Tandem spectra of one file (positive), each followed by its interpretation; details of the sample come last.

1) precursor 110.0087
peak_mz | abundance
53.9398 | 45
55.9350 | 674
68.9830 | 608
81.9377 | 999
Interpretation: Likely inorganic or metal-containing ion.

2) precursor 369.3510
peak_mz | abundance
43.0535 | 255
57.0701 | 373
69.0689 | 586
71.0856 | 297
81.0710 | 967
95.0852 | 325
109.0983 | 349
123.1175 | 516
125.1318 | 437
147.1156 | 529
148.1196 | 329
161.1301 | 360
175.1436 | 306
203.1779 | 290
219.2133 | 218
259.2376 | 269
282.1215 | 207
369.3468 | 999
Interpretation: By mass alone: 125.1318 C9H17+, 123.1175 C9H15+, 95.0852 C7H11+, 71.0856 C5H11+, 69.0689 C5H9+, 57.0701 C4H9+, 43.0535 C3H7+. No formula scored well. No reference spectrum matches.

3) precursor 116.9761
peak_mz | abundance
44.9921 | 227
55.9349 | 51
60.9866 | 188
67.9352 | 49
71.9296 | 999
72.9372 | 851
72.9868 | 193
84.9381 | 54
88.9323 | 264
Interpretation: Likely inorganic or metal-containing ion.

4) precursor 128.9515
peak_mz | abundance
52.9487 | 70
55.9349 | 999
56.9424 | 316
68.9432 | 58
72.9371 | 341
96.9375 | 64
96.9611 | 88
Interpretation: Likely inorganic or metal-containing ion.

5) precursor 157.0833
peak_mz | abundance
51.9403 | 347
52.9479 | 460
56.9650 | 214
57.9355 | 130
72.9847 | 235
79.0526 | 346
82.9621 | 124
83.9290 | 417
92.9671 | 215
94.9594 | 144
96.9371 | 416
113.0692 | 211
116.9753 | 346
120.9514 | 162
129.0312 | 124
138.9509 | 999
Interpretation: Likely inorganic or metal-containing ion.

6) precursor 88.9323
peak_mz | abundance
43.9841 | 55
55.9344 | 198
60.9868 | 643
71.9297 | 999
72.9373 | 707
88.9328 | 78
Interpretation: Likely inorganic or metal-containing ion.

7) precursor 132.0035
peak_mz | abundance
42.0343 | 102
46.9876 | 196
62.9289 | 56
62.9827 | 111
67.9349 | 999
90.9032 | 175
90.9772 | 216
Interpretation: Likely inorganic or metal-containing ion.

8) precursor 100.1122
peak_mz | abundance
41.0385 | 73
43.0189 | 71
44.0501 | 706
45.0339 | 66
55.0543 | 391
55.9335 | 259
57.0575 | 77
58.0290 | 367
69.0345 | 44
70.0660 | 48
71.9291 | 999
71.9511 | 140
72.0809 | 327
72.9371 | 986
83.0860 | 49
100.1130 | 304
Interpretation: Ion C6H14N+, likely [M+H]+ of C6H13N; structure open. Much of the strong signal is not assigned to this ion.

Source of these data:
Species: Homo sapiens
Mass spectrometer: 6545 Q-TOF LC/MS
Study: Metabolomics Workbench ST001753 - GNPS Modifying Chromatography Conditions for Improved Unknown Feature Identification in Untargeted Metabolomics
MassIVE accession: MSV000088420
